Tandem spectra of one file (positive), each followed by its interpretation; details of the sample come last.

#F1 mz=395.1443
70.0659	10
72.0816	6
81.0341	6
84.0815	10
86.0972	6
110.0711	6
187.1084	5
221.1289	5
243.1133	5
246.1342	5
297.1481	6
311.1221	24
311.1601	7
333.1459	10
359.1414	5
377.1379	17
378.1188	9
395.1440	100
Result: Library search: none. Formula candidates: C19H27N2O3S2+, score 0.26. Mass differences fit NH3 to 378.1188. Fragments with one fitting formula: 86.0972 C5H12N+, 84.0815 C5H10N+, 81.0341 C5H5O+, 72.0816 C4H10N+, 70.0659 C4H8N+. Eluted at 316 s.

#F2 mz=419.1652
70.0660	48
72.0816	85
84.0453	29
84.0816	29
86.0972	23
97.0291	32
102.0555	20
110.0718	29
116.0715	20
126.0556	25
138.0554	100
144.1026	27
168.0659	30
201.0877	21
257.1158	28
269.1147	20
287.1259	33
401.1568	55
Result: Best ion formula, uncertain: C17H27N2O10+. Another ion of the same compound would help confirm this. Eluted at 316 s.

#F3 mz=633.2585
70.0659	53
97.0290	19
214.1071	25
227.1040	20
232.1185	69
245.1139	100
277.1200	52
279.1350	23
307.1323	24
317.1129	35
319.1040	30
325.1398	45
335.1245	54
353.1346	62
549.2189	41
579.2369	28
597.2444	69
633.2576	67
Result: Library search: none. Formula: undetermined. Fragments with one fitting formula: 97.0290 C5H5O2+, 70.0659 C4H8N+. Eluted at 315 s.

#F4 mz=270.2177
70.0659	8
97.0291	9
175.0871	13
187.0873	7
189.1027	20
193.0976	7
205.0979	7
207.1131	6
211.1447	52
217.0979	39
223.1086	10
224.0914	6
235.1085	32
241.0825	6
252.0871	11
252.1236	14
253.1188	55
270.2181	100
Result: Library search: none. Formula: undetermined. Mass differences fit C3H9N to 211.1447. Fragments with one fitting formula: 97.0291 C5H5O2+, 70.0659 C4H8N+. Eluted at 317 s.

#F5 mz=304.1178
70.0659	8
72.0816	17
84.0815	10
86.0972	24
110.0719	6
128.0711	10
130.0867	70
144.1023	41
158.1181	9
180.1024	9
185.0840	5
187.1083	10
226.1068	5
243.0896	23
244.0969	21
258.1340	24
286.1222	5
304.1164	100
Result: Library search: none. Formula candidates: C16H18NO5+, score 0.90. Top candidate: [M+H]+ of C16H17NO5. Assuming C16H18NO5+: peaks explained: 180.1024 C10H14NO2+, 130.0867 C6H12NO2+, 128.0711 C6H10NO2+, 86.0972 C5H12N+, 84.0815 C5H10N+, 72.0816 C4H10N+. Mass differences fit C2H4O2 to 244.0969. Eluted at 317 s.

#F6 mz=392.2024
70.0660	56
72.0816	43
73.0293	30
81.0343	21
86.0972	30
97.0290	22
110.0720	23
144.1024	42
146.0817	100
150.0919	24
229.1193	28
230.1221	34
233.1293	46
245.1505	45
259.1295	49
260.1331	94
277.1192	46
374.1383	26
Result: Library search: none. Formula: undetermined. Fragments with one fitting formula: 150.0919 C9H12NO+, 146.0817 C6H12NO3+, 144.1024 C7H14NO2+, 110.0720 C5H8N3+, 86.0972 C5H12N+, 73.0293 C3H5O2+, 72.0816 C4H10N+, 70.0660 C4H8N+. Eluted at 316 s.

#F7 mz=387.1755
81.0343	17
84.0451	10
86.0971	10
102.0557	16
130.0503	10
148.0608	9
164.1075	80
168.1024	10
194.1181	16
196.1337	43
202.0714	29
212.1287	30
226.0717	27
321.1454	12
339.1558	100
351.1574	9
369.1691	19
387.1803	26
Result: Best ion formula, uncertain: C17H27N2O8+. A better scan would help confirm this. Eluted at 317 s.

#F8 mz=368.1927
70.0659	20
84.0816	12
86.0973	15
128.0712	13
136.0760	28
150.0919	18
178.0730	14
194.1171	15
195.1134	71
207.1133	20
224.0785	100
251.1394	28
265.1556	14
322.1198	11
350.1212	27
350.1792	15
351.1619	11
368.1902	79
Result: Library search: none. Formula: undetermined. Fragments with one fitting formula: 150.0919 C9H12NO+, 136.0760 C8H10NO+, 128.0712 C6H10NO2+, 86.0973 C5H12N+, 84.0816 C5H10N+, 70.0659 C4H8N+. Eluted at 317 s.

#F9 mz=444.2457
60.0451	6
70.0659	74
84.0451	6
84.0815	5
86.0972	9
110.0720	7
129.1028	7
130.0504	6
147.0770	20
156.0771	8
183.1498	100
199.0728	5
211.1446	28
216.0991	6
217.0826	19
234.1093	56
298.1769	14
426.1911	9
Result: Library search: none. Formula: undetermined. Fragments with one fitting formula: 156.0771 C6H10N3O2+, 147.0770 C5H11N2O3+, 130.0504 C5H8NO3+, 129.1028 C6H13N2O+, 110.0720 C5H8N3+, 86.0972 C5H12N+, 84.0451 C4H6NO+, 70.0659 C4H8N+. Eluted at 317 s.

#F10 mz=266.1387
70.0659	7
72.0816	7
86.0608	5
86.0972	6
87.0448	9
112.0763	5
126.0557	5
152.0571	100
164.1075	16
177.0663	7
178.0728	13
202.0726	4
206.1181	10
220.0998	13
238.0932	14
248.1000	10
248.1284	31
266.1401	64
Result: Best ion formula, uncertain: C14H20NO4+. Another ion of the same compound would help confirm this. Eluted at 317 s.

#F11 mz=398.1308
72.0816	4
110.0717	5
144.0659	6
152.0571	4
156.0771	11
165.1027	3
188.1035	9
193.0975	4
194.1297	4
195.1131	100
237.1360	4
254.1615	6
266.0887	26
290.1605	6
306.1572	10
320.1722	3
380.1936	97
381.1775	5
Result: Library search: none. Formula: undetermined. Fragments with one fitting formula: 156.0771 C6H10N3O2+, 144.0659 C6H10NO3+. Eluted at 315 s.

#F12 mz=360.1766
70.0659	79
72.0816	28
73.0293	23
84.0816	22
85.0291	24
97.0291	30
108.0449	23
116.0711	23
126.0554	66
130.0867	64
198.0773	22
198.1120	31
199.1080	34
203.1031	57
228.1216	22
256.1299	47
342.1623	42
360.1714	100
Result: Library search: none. Formula candidates: C15H26N3O7+, score 0.87. Top candidate: [M+H]+ of C15H25N3O7. Assuming C15H26N3O7+: main product ions: 130.0867 C6H12NO2+, 126.0554 C6H8NO2+, 70.0659 C4H8N+. Eluted at 316 s.

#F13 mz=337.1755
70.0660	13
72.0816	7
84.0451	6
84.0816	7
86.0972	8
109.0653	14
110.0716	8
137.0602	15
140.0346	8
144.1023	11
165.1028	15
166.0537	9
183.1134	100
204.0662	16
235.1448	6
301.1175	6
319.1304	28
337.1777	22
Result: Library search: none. Formula candidates: C17H25N2O5+, score 0.47. Fragments with one fitting formula: 165.1028 C9H13N2O+, 144.1023 C7H14NO2+, 140.0346 C6H6NO3+, 110.0716 C5H8N3+, 109.0653 C7H9O+, 86.0972 C5H12N+, 72.0816 C4H10N+, 70.0660 C4H8N+. Eluted at 316 s.

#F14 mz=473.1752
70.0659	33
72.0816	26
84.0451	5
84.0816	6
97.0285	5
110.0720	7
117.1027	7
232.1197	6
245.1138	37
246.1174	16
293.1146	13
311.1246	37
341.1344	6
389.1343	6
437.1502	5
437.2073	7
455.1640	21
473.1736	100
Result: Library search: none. Formula: undetermined. Mass differences fit C5H8O4 to 341.1344, C6H10O5 to 311.1246, C6H12O6 to 293.1146. Fragments with one fitting formula: 117.1027 C5H13N2O+, 110.0720 C5H8N3+, 97.0285 C5H5O2+, 84.0816 C5H10N+, 84.0451 C4H6NO+, 72.0816 C4H10N+, 70.0659 C4H8N+. Eluted at 316 s.

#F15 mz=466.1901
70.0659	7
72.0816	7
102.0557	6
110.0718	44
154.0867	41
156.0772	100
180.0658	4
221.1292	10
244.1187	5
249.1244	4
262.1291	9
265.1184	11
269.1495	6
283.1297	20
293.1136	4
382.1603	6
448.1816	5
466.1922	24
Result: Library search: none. Formula: undetermined. Fragments with one fitting formula: 156.0772 C6H10N3O2+, 154.0867 C8H12NO2+, 110.0718 C5H8N3+, 102.0557 C4H8NO2+, 72.0816 C4H10N+, 70.0659 C4H8N+. Eluted at 315 s.

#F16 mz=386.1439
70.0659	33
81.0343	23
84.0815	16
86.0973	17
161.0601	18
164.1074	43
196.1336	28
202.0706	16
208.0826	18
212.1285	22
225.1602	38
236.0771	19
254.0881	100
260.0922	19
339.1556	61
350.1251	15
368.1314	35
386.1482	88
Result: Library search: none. Formula: undetermined. Mass differences fit 2 H2O to 350.1251. Fragments with one fitting formula: 164.1074 C10H14NO+, 86.0973 C5H12N+, 84.0815 C5H10N+, 81.0343 C5H5O+, 70.0659 C4H8N+. Eluted at 315 s.

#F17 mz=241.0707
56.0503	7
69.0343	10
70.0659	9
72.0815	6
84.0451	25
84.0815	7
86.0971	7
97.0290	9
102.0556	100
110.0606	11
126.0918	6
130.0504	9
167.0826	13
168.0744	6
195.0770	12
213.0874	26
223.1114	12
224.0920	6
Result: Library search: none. Formula: undetermined. Fragments with one fitting formula: 167.0826 C8H11N2O2+, 130.0504 C5H8NO3+, 110.0606 C6H8NO+, 102.0556 C4H8NO2+, 97.0290 C5H5O2+, 84.0451 C4H6NO+, 70.0659 C4H8N+, 69.0343 C4H5O+. Eluted at 315 s.

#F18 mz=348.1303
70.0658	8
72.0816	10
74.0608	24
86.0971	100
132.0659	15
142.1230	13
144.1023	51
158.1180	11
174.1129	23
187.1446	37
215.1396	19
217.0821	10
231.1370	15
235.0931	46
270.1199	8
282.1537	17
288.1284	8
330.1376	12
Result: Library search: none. Formula: undetermined. Fragments with one fitting formula: 174.1129 C8H16NO3+, 158.1180 C8H16NO2+, 144.1023 C7H14NO2+, 142.1230 C8H16NO+, 132.0659 C5H10NO3+, 86.0971 C5H12N+, 74.0608 C3H8NO+, 72.0816 C4H10N+. Eluted at 315 s.

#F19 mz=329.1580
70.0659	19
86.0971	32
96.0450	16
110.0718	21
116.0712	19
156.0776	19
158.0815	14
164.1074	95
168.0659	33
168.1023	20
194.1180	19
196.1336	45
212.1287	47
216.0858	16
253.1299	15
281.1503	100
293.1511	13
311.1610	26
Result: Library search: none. Formula: undetermined. Fragments with one fitting formula: 168.0659 C8H10NO3+, 164.1074 C10H14NO+, 156.0776 C6H10N3O2+, 116.0712 C5H10NO2+, 110.0718 C5H8N3+, 96.0450 C5H6NO+, 86.0971 C5H12N+, 70.0659 C4H8N+. Eluted at 316 s.

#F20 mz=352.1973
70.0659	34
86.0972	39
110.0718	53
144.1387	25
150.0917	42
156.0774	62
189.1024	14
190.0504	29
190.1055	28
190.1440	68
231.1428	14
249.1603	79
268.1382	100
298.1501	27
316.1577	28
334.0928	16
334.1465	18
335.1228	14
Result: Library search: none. Formula: undetermined. Fragments with one fitting formula: 156.0774 C6H10N3O2+, 150.0917 C9H12NO+, 144.1387 C8H18NO+, 110.0718 C5H8N3+, 86.0972 C5H12N+, 70.0659 C4H8N+. Eluted at 316 s.

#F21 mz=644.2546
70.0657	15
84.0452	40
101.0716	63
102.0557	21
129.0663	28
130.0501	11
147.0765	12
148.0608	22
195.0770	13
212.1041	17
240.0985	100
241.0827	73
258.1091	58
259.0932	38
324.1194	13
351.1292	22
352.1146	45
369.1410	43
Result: Peaks explained: 241.0827 C10H13N2O5+, 240.0985 C10H14N3O4+, 101.0716 C4H9N2O+. Best ion formula, uncertain: C25H38N7O13+. Eluted at 315 s.

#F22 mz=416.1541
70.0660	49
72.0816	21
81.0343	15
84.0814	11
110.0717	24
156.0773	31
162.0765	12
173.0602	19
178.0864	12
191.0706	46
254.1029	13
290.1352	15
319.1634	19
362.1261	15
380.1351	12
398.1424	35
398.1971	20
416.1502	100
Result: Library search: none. Formula: undetermined. Mass differences fit 2 H2O to 380.1351, C6H10O5 to 254.1029. Fragments with one fitting formula: 156.0773 C6H10N3O2+, 110.0717 C5H8N3+, 84.0814 C5H10N+, 81.0343 C5H5O+, 72.0816 C4H10N+, 70.0660 C4H8N+. Eluted at 316 s.

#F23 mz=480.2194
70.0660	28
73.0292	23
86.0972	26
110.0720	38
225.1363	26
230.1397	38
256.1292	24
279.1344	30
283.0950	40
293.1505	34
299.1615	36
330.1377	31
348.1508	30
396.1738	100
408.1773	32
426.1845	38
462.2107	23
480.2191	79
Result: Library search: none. Formula: undetermined. Mass differences fit H2O to 462.2107. Fragments with one fitting formula: 110.0720 C5H8N3+, 86.0972 C5H12N+, 73.0292 C3H5O2+, 70.0660 C4H8N+. Eluted at 317 s.

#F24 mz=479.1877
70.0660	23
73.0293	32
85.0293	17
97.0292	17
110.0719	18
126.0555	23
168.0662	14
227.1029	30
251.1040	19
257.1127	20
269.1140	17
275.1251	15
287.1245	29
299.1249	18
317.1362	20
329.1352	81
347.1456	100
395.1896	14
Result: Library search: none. Formula: undetermined. Mass differences fit C6H10O5 to 317.1362, C6H12O6 to 299.1249. Fragments with one fitting formula: 168.0662 C8H10NO3+, 126.0555 C6H8NO2+, 110.0719 C5H8N3+, 97.0292 C5H5O2+, 85.0293 C4H5O2+, 73.0293 C3H5O2+. Eluted at 315 s.

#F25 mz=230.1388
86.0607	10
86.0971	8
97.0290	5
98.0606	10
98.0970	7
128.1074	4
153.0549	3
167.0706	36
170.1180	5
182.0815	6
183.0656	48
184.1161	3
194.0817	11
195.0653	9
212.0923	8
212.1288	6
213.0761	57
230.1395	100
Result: Composition C11H20NO4+; not identified further. A better scan would help confirm this. Eluted at 317 s.

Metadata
Source given for the study: cereal vinegar sediment (food)
Acquired on: Q Exactive HF-X
Study design: Untargeted LC-MS/MS profiling of the metabolite composition of cereal vinegar sediment, a precipitate from traditional grain vinegar. Runs are replicate extracts of the same sediment in positive mode; the hepatoprotective mouse study is not part of these runs.
Run details: method: positive mode, HSS T3, Q Exactive HF-X; material: cereal vinegar sediment; extract: 80% methanol
Data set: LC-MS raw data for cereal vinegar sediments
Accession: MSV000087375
